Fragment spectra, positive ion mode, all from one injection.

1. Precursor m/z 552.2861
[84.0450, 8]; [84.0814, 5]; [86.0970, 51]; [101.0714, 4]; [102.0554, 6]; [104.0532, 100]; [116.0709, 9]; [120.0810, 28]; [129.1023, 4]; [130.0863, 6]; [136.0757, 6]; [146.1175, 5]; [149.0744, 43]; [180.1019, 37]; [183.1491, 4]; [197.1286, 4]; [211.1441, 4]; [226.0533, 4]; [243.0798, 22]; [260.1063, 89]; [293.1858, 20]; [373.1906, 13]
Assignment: Fragments with one fitting formula: 146.1175 C7H16NO2+, 136.0757 C8H10NO+, 130.0863 C6H12NO2+, 116.0709 C5H10NO2+, 102.0554 C4H8NO2+, 86.0970 C5H12N+, 84.0814 C5H10N+, 84.0450 C4H6NO+. Commonly read as 86.0970 (leucine or isoleucine immonium), though other structures fit. It comes off at 5.9 min.

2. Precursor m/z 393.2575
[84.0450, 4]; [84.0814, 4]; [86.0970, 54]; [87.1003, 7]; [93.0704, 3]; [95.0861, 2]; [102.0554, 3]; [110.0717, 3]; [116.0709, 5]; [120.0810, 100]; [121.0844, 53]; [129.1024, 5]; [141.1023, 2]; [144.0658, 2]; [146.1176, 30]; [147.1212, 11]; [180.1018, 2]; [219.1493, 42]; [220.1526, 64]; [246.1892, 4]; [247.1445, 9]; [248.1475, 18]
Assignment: Ion C21H34N3O4+, likely [M+H]+ of C21H33N3O4; structure open. Class: Polypeptides. The selected precursor is its M+1 isotope peak. It comes off at 6.1 min.

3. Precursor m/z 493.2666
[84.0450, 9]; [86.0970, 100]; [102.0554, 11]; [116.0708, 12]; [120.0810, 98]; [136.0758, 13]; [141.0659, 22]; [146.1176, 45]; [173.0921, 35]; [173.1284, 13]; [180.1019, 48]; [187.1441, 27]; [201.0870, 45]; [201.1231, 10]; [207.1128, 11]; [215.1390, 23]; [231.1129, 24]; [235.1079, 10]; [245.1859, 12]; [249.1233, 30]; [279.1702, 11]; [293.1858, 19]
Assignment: Ion C24H37N4O7+, likely [M+H]+ of C24H36N4O7; structure open. Class: Polypeptides. It comes off at 5.9 min.
Assigned peaks: 84.0450 C4H6NO+ | 86.0970 C5H12N+ | 102.0554 C4H8NO2+ | 116.0708 C5H10NO2+ | 136.0758 C8H10NO+ | 141.0659 C6H9N2O2+ | 146.1176 C7H16NO2+ | 173.0921 C7H13N2O3+ | 173.1284 C8H17N2O2+ | 180.1019 C10H14NO2+ | 187.1441 C9H19N2O2+ | 201.0870 C8H13N2O4+ | 201.1231 C9H17N2O3+ | 207.1128 C11H15N2O2+ | 215.1390 C10H19N2O3+ | 231.1129 C13H15N2O2+ | 235.1079 C12H15N2O3+ | 245.1859 C12H25N2O3+ | 249.1233 C13H17N2O3+ | 279.1702 C15H23N2O3+ | 293.1858 C16H25N2O3+

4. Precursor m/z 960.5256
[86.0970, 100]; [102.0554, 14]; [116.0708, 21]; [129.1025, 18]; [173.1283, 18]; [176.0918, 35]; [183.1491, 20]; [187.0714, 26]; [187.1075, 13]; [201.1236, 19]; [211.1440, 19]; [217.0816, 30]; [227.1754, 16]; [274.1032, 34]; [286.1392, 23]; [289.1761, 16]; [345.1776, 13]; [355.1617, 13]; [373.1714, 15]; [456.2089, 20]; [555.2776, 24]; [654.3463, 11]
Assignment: Fragments with one fitting formula: 173.1283 C8H17N2O2+, 129.1025 C6H13N2O+, 116.0708 C5H10NO2+, 102.0554 C4H8NO2+, 86.0970 C5H12N+. Commonly read as 86.0970 (leucine or isoleucine immonium), though other structures fit. It comes off at 5.8 min.

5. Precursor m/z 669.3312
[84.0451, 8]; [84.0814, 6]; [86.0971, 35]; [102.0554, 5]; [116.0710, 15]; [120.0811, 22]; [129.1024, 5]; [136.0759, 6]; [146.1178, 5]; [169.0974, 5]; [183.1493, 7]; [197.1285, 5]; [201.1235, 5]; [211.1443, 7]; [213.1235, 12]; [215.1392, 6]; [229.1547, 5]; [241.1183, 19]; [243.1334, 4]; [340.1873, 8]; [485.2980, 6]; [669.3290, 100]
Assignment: Fragments with one fitting formula: 169.0974 C8H13N2O2+, 146.1178 C7H16NO2+, 136.0759 C8H10NO+, 129.1024 C6H13N2O+, 116.0710 C5H10NO2+, 102.0554 C4H8NO2+, 86.0971 C5H12N+, 84.0814 C5H10N+. Commonly read as 136.0759 (tyrosine immonium), 86.0971 (leucine or isoleucine immonium), 84.0814 (lysine or pipecolate immonium), though other structures fit. It comes off at 6.1 min.

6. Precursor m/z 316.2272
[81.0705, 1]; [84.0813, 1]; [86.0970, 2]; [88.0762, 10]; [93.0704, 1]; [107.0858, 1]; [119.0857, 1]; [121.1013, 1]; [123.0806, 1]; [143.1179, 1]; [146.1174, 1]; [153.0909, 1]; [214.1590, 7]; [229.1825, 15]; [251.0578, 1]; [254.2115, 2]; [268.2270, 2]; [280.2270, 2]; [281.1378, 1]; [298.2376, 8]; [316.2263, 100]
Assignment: Tentative composition C20H30NO2+. It comes off at 6.2 min.
Assigned peaks: 81.0705 C6H9+ | 86.0970 C5H12N+ | 88.0762 C4H10NO+ | 93.0704 C7H9+ | 107.0858 C8H11+ | 119.0857 C9H11+ | 123.0806 C8H11O+ | 146.1174 C7H16NO2+ | 214.1590 C15H20N+ | 229.1825 C16H23N+• | 316.2263 precursor

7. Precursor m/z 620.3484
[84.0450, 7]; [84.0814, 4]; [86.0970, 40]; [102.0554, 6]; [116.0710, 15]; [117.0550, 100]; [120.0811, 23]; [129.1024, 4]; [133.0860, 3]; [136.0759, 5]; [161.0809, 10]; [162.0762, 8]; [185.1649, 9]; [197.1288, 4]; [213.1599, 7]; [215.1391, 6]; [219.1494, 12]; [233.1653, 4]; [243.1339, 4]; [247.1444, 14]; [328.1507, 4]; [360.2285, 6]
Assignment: Fragments with one fitting formula: 162.0762 C6H12NO4+, 161.0809 C7H13O4+, 117.0550 C5H9O3+, 116.0710 C5H10NO2+, 102.0554 C4H8NO2+, 86.0970 C5H12N+, 84.0450 C4H6NO+. Commonly read as 86.0970 (leucine or isoleucine immonium), though other structures fit. Candidate ion formulas, none certain: C39H46N3O4+ 0.24. It comes off at 5.9 min.

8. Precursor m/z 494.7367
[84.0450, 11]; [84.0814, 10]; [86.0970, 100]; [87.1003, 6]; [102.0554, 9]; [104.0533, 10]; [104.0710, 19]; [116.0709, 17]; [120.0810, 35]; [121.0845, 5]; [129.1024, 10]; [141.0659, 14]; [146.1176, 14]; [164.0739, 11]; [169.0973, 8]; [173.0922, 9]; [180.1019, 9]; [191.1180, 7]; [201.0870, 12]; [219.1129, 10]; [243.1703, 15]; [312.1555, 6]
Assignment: Fragments with one fitting formula: 173.0922 C7H13N2O3+, 169.0973 C8H13N2O2+, 146.1176 C7H16NO2+, 141.0659 C6H9N2O2+, 129.1024 C6H13N2O+, 116.0709 C5H10NO2+, 104.0710 C4H10NO2+, 102.0554 C4H8NO2+, 86.0970 C5H12N+, 84.0814 C5H10N+, 84.0450 C4H6NO+. Commonly read as 86.0970 (leucine or isoleucine immonium), though other structures fit. It comes off at 5.9 min.

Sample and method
Organism listed for the study: Lingulodinium
Mass spectrometer: Q Exactive
Preparation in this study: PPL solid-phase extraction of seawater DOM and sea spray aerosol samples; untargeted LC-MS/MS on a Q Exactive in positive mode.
This injection: method: positive mode; material: seawater dissolved organic matter (PPL extracted); setting: coastal pier, red tide bloom
Project: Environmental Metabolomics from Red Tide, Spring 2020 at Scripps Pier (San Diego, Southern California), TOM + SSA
